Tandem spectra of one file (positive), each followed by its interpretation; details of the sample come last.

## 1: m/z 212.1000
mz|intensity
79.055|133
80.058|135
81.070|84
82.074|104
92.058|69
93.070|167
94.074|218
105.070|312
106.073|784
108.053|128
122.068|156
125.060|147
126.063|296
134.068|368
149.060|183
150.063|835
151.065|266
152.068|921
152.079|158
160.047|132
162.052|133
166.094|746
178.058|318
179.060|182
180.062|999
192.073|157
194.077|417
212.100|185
Precursor loses CH2O2 to 166.094, C2H4O2 to 152.079, C5H8O4 to 80.058. It comes off at 197 s.

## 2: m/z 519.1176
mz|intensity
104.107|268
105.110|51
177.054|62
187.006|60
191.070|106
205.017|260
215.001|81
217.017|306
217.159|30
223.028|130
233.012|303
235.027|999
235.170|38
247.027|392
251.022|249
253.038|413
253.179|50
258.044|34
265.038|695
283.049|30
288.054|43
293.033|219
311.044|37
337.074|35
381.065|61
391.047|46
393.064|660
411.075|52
Fragments with one fitting formula: 104.107 C5H14NO+. Tentative formulas, best first: C22H23N4O9S+ (score 0.29, explains 95%). It comes off at 200 s.

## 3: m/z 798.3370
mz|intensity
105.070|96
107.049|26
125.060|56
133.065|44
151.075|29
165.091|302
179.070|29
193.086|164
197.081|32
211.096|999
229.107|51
Best ion formula, uncertain: C32H57NNaO20+. This ion alone may not settle the call. (p = 0.60). It comes off at 195 s.
Peak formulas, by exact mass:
229.107 = C11H17O5+
211.096 = C11H15O4+
193.086 = C11H13O3+
165.091 = C10H13O2+
133.065 = C9H9O+
125.060 = C7H9O2+
105.070 = C8H9+

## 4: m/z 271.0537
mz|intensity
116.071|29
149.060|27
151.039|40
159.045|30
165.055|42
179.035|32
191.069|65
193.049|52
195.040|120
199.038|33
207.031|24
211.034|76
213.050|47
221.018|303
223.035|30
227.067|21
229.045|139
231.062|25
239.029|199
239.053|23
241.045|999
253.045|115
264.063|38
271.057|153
Reads as metal adduct ion. (p = 0.52). It comes off at 201 s.

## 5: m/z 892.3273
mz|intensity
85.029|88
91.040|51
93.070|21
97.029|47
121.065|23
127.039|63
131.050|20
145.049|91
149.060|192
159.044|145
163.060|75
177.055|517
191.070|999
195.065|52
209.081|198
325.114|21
Likely formula C35H54O25 ([M+NH4]+, ion C35H58NO25+). (p = 0.73). It comes off at 181 s.
Peak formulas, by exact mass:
209.081 = C11H13O4+
195.065 = C10H11O4+
191.070 = C11H11O3+
177.055 = C10H9O3+
163.060 = C6H11O5+
159.044 = C10H7O2+
149.060 = C9H9O2+
145.049 = C6H9O4+
127.039 = C6H7O3+
97.029 = C5H5O2+
91.040 = C3H7O3+
85.029 = C4H5O2+

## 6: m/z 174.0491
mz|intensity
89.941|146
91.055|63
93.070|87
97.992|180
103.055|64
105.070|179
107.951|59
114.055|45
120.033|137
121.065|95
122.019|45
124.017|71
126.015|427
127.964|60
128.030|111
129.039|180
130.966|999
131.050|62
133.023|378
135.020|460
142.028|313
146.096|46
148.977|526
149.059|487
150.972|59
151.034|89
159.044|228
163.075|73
Fragments with one fitting formula: 103.055 C8H7+. It comes off at 201 s.

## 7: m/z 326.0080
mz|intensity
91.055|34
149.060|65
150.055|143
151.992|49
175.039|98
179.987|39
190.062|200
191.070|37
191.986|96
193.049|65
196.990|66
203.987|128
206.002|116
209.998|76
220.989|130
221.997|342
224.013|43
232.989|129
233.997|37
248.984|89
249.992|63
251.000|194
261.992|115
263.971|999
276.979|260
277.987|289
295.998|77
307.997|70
Reads as metal adduct ion. (p = 0.72). It comes off at 202 s.

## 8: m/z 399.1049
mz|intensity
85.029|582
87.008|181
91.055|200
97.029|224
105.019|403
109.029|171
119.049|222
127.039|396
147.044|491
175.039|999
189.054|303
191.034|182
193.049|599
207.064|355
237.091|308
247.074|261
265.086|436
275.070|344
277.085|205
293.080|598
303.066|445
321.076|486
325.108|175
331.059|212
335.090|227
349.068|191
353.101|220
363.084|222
Likely formula C19H20O8 ([M+Na]+, ion C19H20NaO8+). This ion alone may not settle the call. (p = 0.77). It comes off at 184 s.
Peak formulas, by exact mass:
335.090 = C18H16NaO5+
325.108 = C19H17O5+
321.076 = C19H13O5+
303.066 = C19H11O4+
293.080 = C18H13O4+
275.070 = C18H11O3+
265.086 = C17H13O3+
247.074 = C15H12NaO2+
237.091 = C16H13O2+
207.064 = C11H11O4+
193.049 = C10H9O4+
191.034 = C10H7O4+
189.054 = C11H9O3+
175.039 = C10H7O3+
147.044 = C9H7O2+
127.039 = C6H7O3+
119.049 = C8H7O+
109.029 = C6H5O2+
105.019 = C3H5O4+
97.029 = C5H5O2+
91.055 = C7H7+
87.008 = C3H3O3+
85.029 = C4H5O2+

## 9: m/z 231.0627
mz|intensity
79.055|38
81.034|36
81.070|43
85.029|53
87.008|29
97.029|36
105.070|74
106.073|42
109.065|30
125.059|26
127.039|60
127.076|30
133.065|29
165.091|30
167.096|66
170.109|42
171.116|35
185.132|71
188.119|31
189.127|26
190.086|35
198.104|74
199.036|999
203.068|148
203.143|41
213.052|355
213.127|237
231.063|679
Likely formula C11H12O4 ([M+Na]+, ion C11H12NaO4+). This scan alone may not settle the call. (p = 0.79). It comes off at 194 s.
Peak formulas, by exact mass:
231.063 = C11H12NaO4+ (precursor)
213.052 = C11H10NaO3+
203.068 = C10H12NaO3+
199.036 = C10H8NaO3+
127.039 = C6H7O3+
105.070 = C8H9+
85.029 = C4H5O2+
81.070 = C6H9+

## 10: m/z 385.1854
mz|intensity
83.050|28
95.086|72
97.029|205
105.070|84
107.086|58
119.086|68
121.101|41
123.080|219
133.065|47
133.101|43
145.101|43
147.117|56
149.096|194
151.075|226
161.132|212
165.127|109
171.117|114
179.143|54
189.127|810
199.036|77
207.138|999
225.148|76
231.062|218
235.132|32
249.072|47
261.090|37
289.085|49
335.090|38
Likely formula C19H28O8 ([M+H]+, ion C19H29O8+). (p = 0.75). It comes off at 200 s.
Peak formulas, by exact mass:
225.148 = C13H21O3+
207.138 = C13H19O2+
189.127 = C13H17O+
179.143 = C12H19O+
171.117 = C13H15+
165.127 = C11H17O+
161.132 = C12H17+
151.075 = C9H11O2+
149.096 = C10H13O+
147.117 = C11H15+
145.101 = C11H13+
133.101 = C10H13+
133.065 = C9H9O+
123.080 = C8H11O+
121.101 = C9H13+
119.086 = C9H11+
107.086 = C8H11+
105.070 = C8H9+
97.029 = C5H5O2+
95.086 = C7H11+

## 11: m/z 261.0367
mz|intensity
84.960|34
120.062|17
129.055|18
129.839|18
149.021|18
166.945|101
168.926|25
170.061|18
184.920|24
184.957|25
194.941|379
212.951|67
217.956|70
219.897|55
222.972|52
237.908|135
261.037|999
Reads as inorganic or metal-containing ion. (p = 0.80). It comes off at 182 s.

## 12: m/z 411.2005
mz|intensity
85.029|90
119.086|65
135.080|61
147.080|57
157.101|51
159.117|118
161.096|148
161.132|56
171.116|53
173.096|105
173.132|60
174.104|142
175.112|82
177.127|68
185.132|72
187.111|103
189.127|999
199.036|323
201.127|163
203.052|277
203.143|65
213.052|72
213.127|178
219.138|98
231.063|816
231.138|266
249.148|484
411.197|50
Likely formula C21H30O8 ([M+H]+, ion C21H31O8+). (p = 0.76). It comes off at 190 s.
Peak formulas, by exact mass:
249.148 = C15H21O3+
231.138 = C15H19O2+
219.138 = C14H19O2+
213.127 = C15H17O+
203.143 = C14H19O+
201.127 = C14H17O+
189.127 = C13H17O+
187.111 = C13H15O+
185.132 = C14H17+
177.127 = C12H17O+
175.112 = C12H15O+
174.104 = C12H14O+•
173.132 = C13H17+
173.096 = C12H13O+
171.116 = C13H15+
161.132 = C12H17+
161.096 = C11H13O+
159.117 = C12H15+
157.101 = C12H13+
147.080 = C10H11O+
135.080 = C9H11O+
119.086 = C9H11+
85.029 = C4H5O2+

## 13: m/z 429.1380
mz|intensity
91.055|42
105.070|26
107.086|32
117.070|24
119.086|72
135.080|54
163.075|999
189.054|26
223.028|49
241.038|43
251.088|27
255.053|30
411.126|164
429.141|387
Fragments with one fitting formula: 135.080 C9H11O+, 119.086 C9H11+. It comes off at 194 s.

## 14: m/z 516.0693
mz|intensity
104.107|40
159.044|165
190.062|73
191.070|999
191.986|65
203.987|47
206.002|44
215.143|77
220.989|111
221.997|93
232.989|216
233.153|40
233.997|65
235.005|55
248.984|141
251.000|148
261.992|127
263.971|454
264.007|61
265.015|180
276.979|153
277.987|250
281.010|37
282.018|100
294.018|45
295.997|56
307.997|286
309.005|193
Reads as metal adduct ion. (p = 0.53). It comes off at 199 s.

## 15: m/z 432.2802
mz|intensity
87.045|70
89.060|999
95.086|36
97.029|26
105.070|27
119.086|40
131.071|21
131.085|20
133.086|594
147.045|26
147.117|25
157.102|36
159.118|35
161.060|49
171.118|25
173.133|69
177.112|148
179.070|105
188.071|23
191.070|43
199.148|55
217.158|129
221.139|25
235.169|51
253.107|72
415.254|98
Likely Nonaethylene glycol, OCCOCCOCCOCCOCCOCCOCCOCCOCCO (C18H38O10, [M+NH4]+). Class: Organooxygen compounds. (p = 0.84). It comes off at 183 s.
Peak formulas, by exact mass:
415.254 = C18H39O10+
235.169 = C15H23O2+
217.158 = C15H21O+
199.148 = C15H19+
191.070 = C11H11O3+
179.070 = C10H11O3+
177.112 = C8H17O4+
173.133 = C13H17+
161.060 = C10H9O2+
133.086 = C6H13O3+
89.060 = C4H9O2+
87.045 = C4H7O2+
Ranked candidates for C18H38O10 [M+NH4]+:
Nonaethylene glycol, OCCOCCOCCOCCOCCOCCOCCOCCOCCO, p=0.84
something else, p=0.16

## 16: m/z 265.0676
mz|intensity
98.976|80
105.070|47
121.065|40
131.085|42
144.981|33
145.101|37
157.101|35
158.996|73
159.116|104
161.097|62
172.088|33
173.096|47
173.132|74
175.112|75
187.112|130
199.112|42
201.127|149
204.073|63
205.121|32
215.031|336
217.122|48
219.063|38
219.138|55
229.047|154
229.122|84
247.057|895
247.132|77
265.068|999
Likely formula C11H14O6 ([M+Na]+, ion C11H14NaO6+). This scan alone may not settle the call. (p = 0.89). It comes off at 179 s.
Peak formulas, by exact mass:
265.068 = C11H14NaO6+ (precursor)
247.057 = C11H12NaO5+
219.063 = C10H12NaO4+
121.065 = C8H9O+
105.070 = C8H9+
Ranked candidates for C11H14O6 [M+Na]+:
COC(=O)C1=COC(O)C2C(C)=CC(O)C12O, p=0.09
COC(=O)C1=COC(O)C2C1C=CC2(O)CO, p=0.05
COC(=O)C1=COC(O)=C2C(C)(O)CCC12O, p=0.03
COC(=O)C1=COC(O)C2C(CO)=CCC12O (in silico), p=0.03
something else, p=0.80

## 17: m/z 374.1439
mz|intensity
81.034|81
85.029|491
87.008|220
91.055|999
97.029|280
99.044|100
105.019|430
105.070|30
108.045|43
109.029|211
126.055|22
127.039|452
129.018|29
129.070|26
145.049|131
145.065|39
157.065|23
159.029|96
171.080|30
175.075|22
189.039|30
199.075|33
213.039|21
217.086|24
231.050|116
[M+NH4]+ of C16H20O9; a weak lead is O=C(O)CC(=O)OCC1OC(OCc2ccccc2)C(O)C(O)C1O or something close to it. Class: Organooxygen compounds. (p = 0.56). It comes off at 200 s.
Peak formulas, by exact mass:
231.050 = C9H11O7+
159.029 = C6H7O5+
145.049 = C6H9O4+
127.039 = C6H7O3+
109.029 = C6H5O2+
105.019 = C3H5O4+
99.044 = C5H7O2+
97.029 = C5H5O2+
91.055 = C7H7+
87.008 = C3H3O3+
85.029 = C4H5O2+
81.034 = C5H5O+
Ranked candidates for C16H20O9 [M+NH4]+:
O=C(O)CC(=O)OCC1OC(OCc2ccccc2)C(O)C(O)C1O, p=0.56
something else, p=0.44

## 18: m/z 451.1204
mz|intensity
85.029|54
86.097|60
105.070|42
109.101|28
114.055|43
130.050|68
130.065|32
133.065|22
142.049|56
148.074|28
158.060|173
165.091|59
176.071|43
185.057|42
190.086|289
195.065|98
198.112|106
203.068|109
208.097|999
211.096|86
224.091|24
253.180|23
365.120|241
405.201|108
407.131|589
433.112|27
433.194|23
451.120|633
Best ion formula, uncertain: C19H24NaO11+. This ion alone may not settle the call. It comes off at 194 s.

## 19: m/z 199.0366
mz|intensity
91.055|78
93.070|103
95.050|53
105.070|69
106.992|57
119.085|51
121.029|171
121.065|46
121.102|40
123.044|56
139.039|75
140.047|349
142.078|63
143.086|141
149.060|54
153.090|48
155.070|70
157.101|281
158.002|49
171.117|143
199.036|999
Ion formula C10H8NaO3+; adduct and structure open. This ion alone may not settle the call. It comes off at 198 s.

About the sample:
Organism or sample type: Stachytarpheta cayennensis
Acquired on: Q Exactive
Preparation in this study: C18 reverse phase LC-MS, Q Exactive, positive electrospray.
Latitude and longitude as deposited: 21.59 N, 157.96 W
Extract: methanol-water (4:1)
Method: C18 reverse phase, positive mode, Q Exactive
Material: plant
Dataset: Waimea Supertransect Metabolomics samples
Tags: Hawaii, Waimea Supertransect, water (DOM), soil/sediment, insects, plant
